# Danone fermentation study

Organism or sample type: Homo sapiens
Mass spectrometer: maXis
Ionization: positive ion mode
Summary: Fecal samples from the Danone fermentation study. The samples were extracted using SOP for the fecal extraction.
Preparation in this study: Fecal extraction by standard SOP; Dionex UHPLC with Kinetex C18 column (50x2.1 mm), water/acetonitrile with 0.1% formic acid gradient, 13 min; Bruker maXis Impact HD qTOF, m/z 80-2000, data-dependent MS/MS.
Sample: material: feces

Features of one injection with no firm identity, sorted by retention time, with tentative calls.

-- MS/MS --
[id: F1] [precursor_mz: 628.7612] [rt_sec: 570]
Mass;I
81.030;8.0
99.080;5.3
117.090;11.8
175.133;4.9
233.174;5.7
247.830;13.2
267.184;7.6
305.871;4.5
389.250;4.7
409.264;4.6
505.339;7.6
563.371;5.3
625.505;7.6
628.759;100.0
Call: Likely inorganic or metal-containing ion. This scan alone may not settle the call.

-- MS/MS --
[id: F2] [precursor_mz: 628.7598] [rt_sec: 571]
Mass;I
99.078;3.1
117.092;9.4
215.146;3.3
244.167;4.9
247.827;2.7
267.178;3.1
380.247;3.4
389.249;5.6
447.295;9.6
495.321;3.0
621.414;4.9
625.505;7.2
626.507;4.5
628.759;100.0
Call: Likely inorganic or metal-containing ion. This scan alone may not settle the call.

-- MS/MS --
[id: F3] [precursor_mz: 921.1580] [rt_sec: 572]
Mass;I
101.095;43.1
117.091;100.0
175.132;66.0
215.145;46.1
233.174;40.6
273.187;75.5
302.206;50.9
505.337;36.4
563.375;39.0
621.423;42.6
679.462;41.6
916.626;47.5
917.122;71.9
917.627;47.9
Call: By mass alone: 117.091 C6H13O2+. No formula scored well. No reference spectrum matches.

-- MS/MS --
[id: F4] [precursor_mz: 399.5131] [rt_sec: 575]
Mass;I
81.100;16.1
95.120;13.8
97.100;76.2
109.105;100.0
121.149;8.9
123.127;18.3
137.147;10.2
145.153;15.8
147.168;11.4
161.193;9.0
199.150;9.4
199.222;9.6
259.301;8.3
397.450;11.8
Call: No formula scored well. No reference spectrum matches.

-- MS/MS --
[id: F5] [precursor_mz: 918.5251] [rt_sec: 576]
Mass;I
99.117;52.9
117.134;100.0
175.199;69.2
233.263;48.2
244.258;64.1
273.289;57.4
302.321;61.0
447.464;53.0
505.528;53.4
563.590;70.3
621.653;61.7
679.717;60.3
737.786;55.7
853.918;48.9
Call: By mass alone: 99.117 C7H15+. No formula scored well. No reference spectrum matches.

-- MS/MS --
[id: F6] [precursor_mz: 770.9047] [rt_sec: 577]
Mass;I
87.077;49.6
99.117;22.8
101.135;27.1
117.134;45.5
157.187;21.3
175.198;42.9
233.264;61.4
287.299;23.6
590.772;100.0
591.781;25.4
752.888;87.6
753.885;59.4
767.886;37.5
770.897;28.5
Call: By mass alone: 99.117 C7H15+. No formula scored well. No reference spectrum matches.

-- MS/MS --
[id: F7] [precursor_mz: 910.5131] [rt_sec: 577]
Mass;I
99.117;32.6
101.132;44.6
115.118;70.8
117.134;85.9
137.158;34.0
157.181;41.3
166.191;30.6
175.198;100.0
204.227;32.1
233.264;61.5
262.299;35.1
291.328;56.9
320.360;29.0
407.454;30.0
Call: By mass alone: 101.132 C7H17+, 99.117 C7H15+. No formula scored well. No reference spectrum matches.

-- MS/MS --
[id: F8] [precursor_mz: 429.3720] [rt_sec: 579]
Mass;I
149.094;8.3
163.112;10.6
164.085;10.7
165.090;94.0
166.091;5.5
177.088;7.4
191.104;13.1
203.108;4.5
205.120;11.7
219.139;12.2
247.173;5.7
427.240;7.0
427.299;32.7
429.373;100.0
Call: Composition C29H49O2+; not identified further.

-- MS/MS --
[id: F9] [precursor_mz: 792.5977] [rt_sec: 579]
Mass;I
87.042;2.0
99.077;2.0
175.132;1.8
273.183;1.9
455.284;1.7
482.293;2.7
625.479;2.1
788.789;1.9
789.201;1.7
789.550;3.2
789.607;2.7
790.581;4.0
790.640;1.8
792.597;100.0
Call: Composition C44H83NNaO9+; not identified further. Another ion of the same compound would help confirm this.

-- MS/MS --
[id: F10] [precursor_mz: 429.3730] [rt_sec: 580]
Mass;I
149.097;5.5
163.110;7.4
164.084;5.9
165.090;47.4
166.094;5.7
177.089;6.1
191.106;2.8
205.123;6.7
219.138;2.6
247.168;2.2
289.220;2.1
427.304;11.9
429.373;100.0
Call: Composition C29H49O2+; not identified further. This scan alone may not settle the call.
Peak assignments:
m/z 429.373 precursor
m/z 247.168 C16H23O2+
m/z 219.138 C14H19O2+
m/z 205.123 C13H17O2+
m/z 191.106 C12H15O2+
m/z 165.090 C10H13O2+
m/z 164.084 C10H12O2+•
m/z 149.097 C10H13O+

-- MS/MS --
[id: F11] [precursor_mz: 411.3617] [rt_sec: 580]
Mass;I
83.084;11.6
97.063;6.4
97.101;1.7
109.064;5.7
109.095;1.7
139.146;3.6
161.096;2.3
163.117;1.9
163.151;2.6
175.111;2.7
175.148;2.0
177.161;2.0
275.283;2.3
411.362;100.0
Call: Best ion formula, uncertain: C29H47O+. This scan alone may not settle the call.

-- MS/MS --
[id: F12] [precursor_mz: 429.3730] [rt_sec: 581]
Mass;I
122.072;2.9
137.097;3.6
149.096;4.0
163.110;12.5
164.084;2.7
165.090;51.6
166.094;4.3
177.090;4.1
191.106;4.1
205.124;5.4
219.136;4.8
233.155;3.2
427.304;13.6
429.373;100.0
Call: Likely formula C29H48O2 ([M+H]+, ion C29H49O2+).
Peak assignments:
m/z 429.373 precursor
m/z 191.106 C12H15O2+
m/z 177.090 C11H13O2+
m/z 165.090 C10H13O2+
m/z 149.096 C10H13O+
m/z 137.097 C9H13O+
Ranked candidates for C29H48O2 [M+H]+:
0.30 C=C(C)CCCC(C)CCCC(C)CCCC1(C)CCc2c(C)c(O)c(C)c(C)c2O1
0.03 C=C(C)C(CCC(C)CCCC(C)C)CCC1(C)CCc2c(C)c(O)c(C)c(C)c2O1
0.67 not listed

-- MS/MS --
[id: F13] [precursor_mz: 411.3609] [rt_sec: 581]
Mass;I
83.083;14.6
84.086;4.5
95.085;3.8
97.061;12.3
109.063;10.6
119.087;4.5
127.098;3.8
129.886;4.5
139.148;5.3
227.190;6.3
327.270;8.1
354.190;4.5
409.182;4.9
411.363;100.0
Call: Best ion formula, uncertain: C29H47O+. This scan alone may not settle the call.

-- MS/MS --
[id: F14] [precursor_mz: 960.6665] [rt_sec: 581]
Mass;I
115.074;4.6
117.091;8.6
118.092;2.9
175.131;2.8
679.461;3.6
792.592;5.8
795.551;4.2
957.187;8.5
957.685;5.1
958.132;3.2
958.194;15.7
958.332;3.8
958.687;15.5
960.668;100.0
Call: By mass alone: 117.091 C6H13O2+. No formula scored well. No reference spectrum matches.

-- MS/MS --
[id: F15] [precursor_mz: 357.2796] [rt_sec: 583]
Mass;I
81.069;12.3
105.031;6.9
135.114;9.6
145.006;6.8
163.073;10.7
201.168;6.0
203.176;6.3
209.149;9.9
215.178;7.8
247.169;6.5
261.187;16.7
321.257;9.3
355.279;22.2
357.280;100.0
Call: Composition C24H37O2+; not identified further. This scan alone may not settle the call.

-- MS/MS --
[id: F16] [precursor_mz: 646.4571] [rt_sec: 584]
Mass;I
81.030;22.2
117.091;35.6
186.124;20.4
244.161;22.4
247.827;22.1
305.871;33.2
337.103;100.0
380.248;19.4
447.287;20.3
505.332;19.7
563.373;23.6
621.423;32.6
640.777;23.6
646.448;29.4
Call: By mass alone: 117.091 C6H13O2+. No formula scored well. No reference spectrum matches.

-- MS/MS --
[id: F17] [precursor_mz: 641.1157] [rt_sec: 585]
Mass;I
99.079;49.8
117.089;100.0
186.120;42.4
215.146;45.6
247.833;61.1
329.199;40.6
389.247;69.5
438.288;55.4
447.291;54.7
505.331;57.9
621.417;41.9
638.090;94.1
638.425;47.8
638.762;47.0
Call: Best ion formula, uncertain: C30H25O16+. This scan alone may not settle the call. Much of the strong signal is not assigned to this ion.

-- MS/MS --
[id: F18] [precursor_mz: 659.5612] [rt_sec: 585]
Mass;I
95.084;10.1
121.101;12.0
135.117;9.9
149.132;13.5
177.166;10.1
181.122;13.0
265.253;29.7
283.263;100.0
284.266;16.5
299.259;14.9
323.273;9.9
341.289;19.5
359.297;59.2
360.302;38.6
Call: Likely formula C42H74O5 ([M+H]+, ion C42H75O5+).
Peak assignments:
m/z 360.302 C24H40O2+•
m/z 323.273 C24H35+
m/z 299.259 C18H35O3+
m/z 283.263 C18H35O2+
m/z 265.253 C18H33O+
m/z 181.122 C11H17O2+
m/z 149.132 C11H17+
m/z 135.117 C10H15+
m/z 121.101 C9H13+

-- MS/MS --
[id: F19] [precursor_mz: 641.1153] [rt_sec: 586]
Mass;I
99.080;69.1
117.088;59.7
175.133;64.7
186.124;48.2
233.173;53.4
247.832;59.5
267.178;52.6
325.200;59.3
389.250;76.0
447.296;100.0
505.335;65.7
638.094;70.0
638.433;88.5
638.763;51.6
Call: Best ion formula, uncertain: C30H25O16+. This scan alone may not settle the call. Much of the strong signal is not assigned to this ion.

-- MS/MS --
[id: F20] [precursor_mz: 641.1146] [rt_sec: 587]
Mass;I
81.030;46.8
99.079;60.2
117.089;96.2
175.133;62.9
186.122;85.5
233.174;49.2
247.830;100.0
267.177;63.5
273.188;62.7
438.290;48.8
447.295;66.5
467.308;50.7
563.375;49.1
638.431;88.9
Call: Best ion formula, uncertain: C30H25O16+. This scan alone may not settle the call. Much of the strong signal is not assigned to this ion.

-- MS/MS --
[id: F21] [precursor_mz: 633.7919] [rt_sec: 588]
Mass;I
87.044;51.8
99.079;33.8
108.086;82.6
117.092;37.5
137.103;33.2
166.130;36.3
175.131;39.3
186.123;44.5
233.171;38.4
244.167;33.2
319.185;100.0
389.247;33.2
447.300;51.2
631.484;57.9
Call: By mass alone: 87.044 C4H7O2+. No formula scored well. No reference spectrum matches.

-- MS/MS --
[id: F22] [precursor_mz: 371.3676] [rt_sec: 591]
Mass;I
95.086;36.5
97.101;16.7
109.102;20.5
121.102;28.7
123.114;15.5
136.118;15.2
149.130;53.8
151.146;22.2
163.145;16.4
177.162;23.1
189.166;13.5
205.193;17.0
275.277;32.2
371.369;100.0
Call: Best ion formula, uncertain: C27H47+.

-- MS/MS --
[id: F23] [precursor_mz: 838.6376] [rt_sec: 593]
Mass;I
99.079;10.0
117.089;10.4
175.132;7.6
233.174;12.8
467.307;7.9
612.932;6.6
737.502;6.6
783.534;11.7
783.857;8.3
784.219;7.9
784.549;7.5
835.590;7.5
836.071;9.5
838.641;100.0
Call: Best ion formula, uncertain: C46H89NNaO10+. Another ion of the same compound would help confirm this.

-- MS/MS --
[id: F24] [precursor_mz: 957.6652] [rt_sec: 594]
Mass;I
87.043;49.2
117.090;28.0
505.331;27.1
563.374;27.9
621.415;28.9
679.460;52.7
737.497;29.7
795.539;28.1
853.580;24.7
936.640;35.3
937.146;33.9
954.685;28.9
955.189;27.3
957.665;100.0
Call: No formula scored well. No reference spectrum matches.

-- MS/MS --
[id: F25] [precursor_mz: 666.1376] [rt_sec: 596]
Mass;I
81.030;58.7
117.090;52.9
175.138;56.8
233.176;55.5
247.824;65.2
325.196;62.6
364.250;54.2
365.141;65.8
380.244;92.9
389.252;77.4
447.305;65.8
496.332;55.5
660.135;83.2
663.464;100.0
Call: Likely inorganic or metal-containing ion. This scan alone may not settle the call.

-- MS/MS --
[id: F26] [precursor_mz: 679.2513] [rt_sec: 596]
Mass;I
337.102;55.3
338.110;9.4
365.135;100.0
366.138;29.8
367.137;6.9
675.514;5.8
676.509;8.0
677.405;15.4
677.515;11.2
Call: Candidate ion formulas, none certain: C38H40NaO10+, score 0.11. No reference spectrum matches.

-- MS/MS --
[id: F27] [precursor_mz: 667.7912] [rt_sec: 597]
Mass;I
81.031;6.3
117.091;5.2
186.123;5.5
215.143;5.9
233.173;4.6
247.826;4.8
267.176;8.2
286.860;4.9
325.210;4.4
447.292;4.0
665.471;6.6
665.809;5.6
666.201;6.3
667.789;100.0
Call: Likely inorganic or metal-containing ion. This scan alone may not settle the call.

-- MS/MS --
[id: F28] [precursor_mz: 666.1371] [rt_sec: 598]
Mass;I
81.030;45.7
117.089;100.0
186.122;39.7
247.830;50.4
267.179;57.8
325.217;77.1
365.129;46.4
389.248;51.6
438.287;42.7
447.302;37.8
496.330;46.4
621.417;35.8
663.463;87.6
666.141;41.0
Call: Likely inorganic or metal-containing ion. This scan alone may not settle the call.

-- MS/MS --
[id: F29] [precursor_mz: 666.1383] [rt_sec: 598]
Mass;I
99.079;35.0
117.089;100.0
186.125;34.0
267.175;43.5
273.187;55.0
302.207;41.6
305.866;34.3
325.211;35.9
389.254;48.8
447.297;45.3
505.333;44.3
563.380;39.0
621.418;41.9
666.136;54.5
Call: Likely inorganic or metal-containing ion. This scan alone may not settle the call.
